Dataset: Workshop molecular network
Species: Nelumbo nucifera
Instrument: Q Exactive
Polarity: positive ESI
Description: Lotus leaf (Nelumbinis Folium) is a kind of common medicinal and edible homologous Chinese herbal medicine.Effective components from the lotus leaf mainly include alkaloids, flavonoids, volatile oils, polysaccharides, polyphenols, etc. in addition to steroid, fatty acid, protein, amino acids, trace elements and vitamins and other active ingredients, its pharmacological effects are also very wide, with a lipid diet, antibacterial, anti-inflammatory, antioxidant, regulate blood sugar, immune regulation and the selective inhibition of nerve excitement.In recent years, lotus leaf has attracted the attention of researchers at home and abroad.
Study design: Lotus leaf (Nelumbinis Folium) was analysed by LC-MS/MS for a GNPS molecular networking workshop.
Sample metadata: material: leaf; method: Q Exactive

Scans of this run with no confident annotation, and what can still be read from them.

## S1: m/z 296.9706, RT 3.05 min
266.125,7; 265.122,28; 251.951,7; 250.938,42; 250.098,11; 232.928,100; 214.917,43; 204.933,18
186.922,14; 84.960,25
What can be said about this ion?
Likely inorganic or metal-containing ion.

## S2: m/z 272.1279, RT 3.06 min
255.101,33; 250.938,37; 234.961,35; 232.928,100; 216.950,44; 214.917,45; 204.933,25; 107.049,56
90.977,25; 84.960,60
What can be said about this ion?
Composition C16H18NO3+; not identified further. Much of the strong signal is not assigned to this ion.

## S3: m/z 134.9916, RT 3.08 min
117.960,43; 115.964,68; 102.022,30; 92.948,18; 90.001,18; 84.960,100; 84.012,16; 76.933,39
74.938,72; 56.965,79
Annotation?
Likely inorganic or metal-containing ion.

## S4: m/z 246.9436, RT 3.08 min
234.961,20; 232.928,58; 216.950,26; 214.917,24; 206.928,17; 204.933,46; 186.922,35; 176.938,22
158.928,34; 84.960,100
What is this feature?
Likely inorganic or metal-containing ion.

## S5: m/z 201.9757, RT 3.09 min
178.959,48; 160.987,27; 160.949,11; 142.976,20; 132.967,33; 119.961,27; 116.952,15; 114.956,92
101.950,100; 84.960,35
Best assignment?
Likely inorganic or metal-containing ion.

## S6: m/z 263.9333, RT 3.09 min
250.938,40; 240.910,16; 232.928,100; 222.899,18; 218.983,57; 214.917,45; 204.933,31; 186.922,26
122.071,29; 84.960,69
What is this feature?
Reads as calcium adduct ion (CaCH6NO10S+).

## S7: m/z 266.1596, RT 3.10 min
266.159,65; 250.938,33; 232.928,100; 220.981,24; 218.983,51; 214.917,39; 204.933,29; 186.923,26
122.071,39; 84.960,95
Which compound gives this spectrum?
Ion formula probably C11H24NO6+. This spectrum alone may not be enough to confirm it. Much of the strong signal is not assigned to this ion.

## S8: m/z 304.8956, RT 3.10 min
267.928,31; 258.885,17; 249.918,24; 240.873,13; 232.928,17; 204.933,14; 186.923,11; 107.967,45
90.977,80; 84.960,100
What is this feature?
Likely inorganic or metal-containing ion.

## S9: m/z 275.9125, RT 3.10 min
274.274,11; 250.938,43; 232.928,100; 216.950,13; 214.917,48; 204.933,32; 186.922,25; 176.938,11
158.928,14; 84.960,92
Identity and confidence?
Likely inorganic or metal-containing ion.

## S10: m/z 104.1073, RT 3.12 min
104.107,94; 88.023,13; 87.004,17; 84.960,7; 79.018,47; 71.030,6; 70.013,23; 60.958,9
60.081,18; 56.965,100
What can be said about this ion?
Ion formula probably C5H14NO+. Much of the strong signal is not assigned to this ion.

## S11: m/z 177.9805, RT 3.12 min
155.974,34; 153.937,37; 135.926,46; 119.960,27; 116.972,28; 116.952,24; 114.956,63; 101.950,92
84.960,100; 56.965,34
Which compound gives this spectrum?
Likely inorganic or metal-containing ion.

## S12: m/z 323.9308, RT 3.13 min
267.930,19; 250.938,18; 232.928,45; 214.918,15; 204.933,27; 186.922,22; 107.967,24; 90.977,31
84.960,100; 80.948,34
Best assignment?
Likely inorganic or metal-containing ion.

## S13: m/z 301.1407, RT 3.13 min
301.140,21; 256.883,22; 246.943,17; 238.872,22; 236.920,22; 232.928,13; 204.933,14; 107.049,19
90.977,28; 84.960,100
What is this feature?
Composition C16H22NaO4+; not identified further. This ion alone may not settle the call. Much of the strong signal is not assigned to this ion.

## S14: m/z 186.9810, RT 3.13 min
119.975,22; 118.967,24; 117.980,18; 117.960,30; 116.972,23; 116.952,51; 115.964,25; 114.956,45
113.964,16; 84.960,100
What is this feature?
Likely inorganic or metal-containing ion.

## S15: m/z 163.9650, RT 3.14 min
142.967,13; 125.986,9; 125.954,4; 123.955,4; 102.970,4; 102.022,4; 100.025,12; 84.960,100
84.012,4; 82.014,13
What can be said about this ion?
Likely inorganic or metal-containing ion.

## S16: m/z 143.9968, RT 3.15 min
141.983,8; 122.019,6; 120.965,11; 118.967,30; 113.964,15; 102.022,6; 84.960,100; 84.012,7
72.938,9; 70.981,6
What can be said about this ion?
Likely inorganic or metal-containing ion.

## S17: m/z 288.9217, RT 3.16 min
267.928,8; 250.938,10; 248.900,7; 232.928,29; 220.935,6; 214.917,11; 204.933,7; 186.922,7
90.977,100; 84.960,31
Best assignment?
Likely inorganic or metal-containing ion.

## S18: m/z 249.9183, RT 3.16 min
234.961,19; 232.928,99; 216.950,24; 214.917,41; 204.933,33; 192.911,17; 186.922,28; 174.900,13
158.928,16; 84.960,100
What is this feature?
Likely inorganic or metal-containing ion.

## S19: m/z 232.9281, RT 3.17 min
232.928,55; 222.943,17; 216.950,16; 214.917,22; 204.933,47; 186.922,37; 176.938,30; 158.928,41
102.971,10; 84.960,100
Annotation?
Likely inorganic or metal-containing ion.

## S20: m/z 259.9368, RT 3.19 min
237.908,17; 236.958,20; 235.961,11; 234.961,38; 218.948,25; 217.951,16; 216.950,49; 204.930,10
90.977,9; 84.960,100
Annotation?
Likely inorganic or metal-containing ion.

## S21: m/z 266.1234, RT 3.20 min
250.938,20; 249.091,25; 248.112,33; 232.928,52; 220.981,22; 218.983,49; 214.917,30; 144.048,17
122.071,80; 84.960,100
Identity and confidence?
Losses from the precursor: H2O to 248.112. Fragments with one fitting formula: 122.071 C6H8N3+. Formula: undetermined. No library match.

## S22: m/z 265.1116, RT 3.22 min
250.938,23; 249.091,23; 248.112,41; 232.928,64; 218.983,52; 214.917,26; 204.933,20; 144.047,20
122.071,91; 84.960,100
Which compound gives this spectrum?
Ion formula probably C12H17N4OS+. Much of the strong signal is not assigned to this ion.

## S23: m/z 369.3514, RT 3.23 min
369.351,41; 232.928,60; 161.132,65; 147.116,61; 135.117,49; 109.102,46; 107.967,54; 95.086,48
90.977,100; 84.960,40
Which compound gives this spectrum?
Likely formula C27H48O2 ([M+H-2H2O]+, ion C27H45+). Likely class: Steroids and steroid derivatives.
Annotated peaks: 369.351 = precursor; 161.132 = C12H17+; 147.116 = C11H15+; 135.117 = C10H15+; 109.102 = C8H13+; 95.086 = C7H11+

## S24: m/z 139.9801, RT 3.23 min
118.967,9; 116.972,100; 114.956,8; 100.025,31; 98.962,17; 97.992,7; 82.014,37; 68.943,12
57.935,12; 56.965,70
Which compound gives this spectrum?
Likely inorganic or metal-containing ion.

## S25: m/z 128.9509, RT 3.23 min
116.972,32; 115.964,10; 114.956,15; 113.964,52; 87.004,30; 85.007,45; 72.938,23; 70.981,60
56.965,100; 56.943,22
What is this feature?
Likely inorganic or metal-containing ion.

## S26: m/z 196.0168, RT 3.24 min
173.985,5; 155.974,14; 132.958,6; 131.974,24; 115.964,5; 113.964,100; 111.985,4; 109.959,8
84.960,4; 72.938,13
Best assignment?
Likely inorganic or metal-containing ion.

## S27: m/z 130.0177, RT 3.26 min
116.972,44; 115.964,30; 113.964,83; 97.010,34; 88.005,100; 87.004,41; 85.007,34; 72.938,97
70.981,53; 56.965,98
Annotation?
Formula: undetermined. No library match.

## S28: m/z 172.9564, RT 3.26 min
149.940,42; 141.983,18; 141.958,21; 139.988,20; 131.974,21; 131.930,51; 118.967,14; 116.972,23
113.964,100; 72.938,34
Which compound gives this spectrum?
Likely inorganic or metal-containing ion.

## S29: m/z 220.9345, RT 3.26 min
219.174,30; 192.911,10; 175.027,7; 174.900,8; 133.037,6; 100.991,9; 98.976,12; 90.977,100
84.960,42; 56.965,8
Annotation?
Likely inorganic or metal-containing ion.

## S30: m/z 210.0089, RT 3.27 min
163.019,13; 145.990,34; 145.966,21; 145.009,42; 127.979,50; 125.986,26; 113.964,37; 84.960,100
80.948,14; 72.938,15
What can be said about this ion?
Likely inorganic or metal-containing ion.

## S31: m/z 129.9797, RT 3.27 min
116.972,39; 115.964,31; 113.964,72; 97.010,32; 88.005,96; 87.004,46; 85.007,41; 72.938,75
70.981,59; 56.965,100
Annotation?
Formula: undetermined. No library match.

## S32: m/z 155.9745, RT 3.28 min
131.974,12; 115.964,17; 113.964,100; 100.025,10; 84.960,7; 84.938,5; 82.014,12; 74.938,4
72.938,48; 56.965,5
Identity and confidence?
Likely inorganic or metal-containing ion.

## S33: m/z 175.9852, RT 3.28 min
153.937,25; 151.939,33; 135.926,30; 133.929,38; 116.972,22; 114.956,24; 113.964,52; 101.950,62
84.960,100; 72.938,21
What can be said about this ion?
Likely inorganic or metal-containing ion.

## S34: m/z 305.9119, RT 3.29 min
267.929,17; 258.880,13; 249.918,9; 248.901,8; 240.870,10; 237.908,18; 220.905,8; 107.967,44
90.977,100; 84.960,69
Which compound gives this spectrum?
Likely inorganic or metal-containing ion.
